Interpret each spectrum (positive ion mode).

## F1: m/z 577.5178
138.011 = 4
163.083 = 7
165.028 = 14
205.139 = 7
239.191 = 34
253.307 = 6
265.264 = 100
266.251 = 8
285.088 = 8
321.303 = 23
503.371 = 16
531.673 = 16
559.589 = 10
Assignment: Ion formula C37H69O4+; adduct and structure open. A better scan would help confirm this. Retention 55.5 min.

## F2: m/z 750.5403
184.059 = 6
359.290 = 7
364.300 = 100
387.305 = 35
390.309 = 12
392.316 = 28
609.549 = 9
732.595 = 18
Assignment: Ion formula C43H77NO7P+; adduct and structure open. Likely class: Glycerophospholipids. A better scan would help confirm this. Retention 56.2 min.
Peak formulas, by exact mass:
  392.316 C24H42NO3+
  387.305 C29H39+
  364.300 C26H38N+
  184.059 C8H10NO4+

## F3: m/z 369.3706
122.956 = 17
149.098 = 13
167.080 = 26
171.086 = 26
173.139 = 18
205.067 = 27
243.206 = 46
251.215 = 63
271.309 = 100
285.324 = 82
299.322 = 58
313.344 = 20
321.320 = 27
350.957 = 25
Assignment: Best ion formula, uncertain: C24H49O2+. A better scan would help confirm this. Much of the strong signal is not assigned to this ion. Retention 57.8 min.

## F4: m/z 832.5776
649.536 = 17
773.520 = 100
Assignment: Best ion formula, uncertain: C46H84NNaO8P+. A better scan would help confirm this. Retention 55.3 min.

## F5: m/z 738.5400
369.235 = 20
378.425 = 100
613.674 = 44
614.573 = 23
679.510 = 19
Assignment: Best ion formula, uncertain: C42H77NO7P+. Retention 56.5 min.

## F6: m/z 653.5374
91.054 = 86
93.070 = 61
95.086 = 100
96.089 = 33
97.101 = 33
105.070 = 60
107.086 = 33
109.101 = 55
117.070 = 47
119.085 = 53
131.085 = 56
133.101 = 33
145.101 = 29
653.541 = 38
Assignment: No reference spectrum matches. No confident formula. Low-mass fragments fit 145.101 C11H13+, 133.101 C10H13+, 131.085 C10H11+, 119.085 C9H11+, 117.070 C9H9+, 109.101 C8H13+, 107.086 C8H11+, 105.070 C8H9+, 97.101 C7H13+, 95.086 C7H11+, 93.070 C7H9+, 91.054 C7H7+. Often a marker: 91.054 (benzyl or tropylium); isomers are possible. Retention 55.8 min.

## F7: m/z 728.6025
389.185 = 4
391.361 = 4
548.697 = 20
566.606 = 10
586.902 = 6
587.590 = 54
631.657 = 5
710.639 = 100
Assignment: Ion formula C42H82NO8+; adduct and structure open. A better scan would help confirm this. Much of the strong signal is not assigned to this ion. Retention 55.5 min.

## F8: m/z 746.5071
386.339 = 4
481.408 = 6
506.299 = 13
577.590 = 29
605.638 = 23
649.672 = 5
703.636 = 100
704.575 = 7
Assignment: Best ion formula, uncertain: C41H74NNaO7P+. A better scan would help confirm this. Much of the strong signal is not assigned to this ion. Retention 55.0 min.

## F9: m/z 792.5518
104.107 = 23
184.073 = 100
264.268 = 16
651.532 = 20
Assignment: Best ion formula, uncertain: C45H79NO8P+. A better scan would help confirm this. Retention 55.0 min.
Peak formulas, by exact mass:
  264.268 C18H34N+
  184.073 C5H15NO4P+
  104.107 C5H14NO+

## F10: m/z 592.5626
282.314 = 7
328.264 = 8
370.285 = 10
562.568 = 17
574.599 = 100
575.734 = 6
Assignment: Ion formula C38H74NO3+; adduct and structure open. A better scan would help confirm this. Much of the strong signal is not assigned to this ion. Retention 57.6 min.

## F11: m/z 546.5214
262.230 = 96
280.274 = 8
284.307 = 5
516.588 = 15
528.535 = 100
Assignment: Ion formula C36H68NO2+; adduct and structure open. A better scan would help confirm this. Much of the strong signal is not assigned to this ion. Retention 56.3 min.

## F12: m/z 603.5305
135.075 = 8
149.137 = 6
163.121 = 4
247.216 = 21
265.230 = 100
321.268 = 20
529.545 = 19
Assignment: Ion formula C39H71O4+; adduct and structure open. A better scan would help confirm this. Retention 56.0 min.

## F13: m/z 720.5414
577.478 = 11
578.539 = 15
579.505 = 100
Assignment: Best ion formula, uncertain: C39H77NO8P+. The selected precursor is its M+2 isotope peak. Retention 55.6 min.

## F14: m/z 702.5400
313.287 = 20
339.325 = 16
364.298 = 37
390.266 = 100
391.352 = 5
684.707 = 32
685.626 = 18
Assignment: Best ion formula, uncertain: C39H77NO7P+. A better scan would help confirm this. Much of the strong signal is not assigned to this ion. Retention 57.2 min.

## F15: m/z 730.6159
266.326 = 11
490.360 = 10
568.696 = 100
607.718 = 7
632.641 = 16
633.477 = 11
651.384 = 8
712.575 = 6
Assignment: Ion formula C42H84NO8+; adduct and structure open. A better scan would help confirm this. Much of the strong signal is not assigned to this ion. Retention 56.7 min.

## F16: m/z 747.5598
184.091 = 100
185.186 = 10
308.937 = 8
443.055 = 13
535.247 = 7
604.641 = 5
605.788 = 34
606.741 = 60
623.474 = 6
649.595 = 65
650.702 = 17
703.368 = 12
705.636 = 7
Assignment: Best ion formula, uncertain: C40H80N2O8P+. A better scan would help confirm this. Much of the strong signal is not assigned to this ion. Retention 56.1 min.

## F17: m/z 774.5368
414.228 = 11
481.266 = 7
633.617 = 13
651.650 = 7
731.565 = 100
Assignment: Best ion formula, uncertain: C43H78NNaO7P+. A better scan would help confirm this. Retention 57.8 min.

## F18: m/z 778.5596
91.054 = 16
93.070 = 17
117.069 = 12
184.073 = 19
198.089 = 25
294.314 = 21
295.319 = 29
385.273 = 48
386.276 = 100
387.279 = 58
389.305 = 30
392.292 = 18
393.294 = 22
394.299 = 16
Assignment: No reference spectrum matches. No confident formula. Low-mass fragments fit 117.069 C9H9+, 93.070 C7H9+, 91.054 C7H7+. Often a marker: 91.054 (benzyl or tropylium); isomers are possible. Retention 57.1 min.

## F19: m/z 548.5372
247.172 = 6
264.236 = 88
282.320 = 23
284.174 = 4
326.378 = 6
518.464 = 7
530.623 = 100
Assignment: Ion formula C36H70NO2+; adduct and structure open. A better scan would help confirm this. Much of the strong signal is not assigned to this ion. Retention 55.7 min.

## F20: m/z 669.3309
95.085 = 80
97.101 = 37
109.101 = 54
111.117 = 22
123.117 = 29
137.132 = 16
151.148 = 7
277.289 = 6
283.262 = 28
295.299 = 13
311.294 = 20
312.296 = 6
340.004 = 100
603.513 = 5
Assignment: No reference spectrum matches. No confident formula. Low-mass fragments fit 151.148 C11H19+, 137.132 C10H17+, 123.117 C9H15+, 111.117 C8H15+, 109.101 C8H13+, 97.101 C7H13+, 95.085 C7H11+. Retention 56.1 min.

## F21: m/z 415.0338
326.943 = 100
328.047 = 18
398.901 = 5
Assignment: Likely inorganic or metal-containing ion. Retention 55.2 min.

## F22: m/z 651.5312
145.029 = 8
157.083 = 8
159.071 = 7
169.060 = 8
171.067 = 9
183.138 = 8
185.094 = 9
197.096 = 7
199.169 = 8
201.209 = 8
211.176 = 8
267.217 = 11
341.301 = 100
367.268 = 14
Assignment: Ion formula C43H71O4+; adduct and structure open. A better scan would help confirm this. Much of the strong signal is not assigned to this ion. Retention 55.6 min.

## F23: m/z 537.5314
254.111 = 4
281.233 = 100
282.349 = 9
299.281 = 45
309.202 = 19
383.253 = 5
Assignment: Ion formula C34H69N2O2+; adduct and structure open. A better scan would help confirm this. Retention 57.1 min.

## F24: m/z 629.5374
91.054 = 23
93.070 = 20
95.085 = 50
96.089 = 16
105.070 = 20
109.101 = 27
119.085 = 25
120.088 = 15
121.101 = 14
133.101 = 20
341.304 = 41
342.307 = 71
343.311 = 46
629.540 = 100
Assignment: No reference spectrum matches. No confident formula. Low-mass fragments fit 133.101 C10H13+, 121.101 C9H13+, 119.085 C9H11+, 109.101 C8H13+, 105.070 C8H9+, 95.085 C7H11+, 93.070 C7H9+, 91.054 C7H7+. Often a marker: 91.054 (benzyl or tropylium); isomers are possible. Retention 56.4 min.

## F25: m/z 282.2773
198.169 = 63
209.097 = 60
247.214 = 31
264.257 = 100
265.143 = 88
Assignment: Best ion formula, uncertain: C18H36NO+. Much of the strong signal is not assigned to this ion. Retention 57.3 min.

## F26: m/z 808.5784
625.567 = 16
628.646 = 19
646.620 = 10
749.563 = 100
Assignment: Best ion formula, uncertain: C44H84NNaO8P+. A better scan would help confirm this. Retention 55.0 min.

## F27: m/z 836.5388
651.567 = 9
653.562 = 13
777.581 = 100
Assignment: Best ion formula, uncertain: C46H79NO10P+. A better scan would help confirm this. Retention 57.7 min.

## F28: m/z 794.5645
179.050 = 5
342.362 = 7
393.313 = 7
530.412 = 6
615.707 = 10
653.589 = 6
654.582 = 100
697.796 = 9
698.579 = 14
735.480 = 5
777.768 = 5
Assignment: Likely the lipid PE 40:5 (C45H80NO8P, [M+H]+). A better scan would help confirm this. Retention 56.7 min.
Peak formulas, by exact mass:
  654.582 C43H76NO3+
  653.589 C44H77O3+

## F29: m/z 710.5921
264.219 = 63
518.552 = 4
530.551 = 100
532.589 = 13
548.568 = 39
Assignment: Ion formula C42H80NO7+; adduct and structure open. A better scan would help confirm this. Retention 55.5 min.

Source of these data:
Species: Mus musculus
Mass spectrometer: LTQ Orbitrap Velos
Run details: method: LC-MS/MS lipidomics, positive mode, C18 150 mm; material: brain cortex; strain: C57BL/6J; time: 4 days; extract: MPLEx chloroform/methanol, lipid phase; treatment: West Nile virus E218A mutant
Title: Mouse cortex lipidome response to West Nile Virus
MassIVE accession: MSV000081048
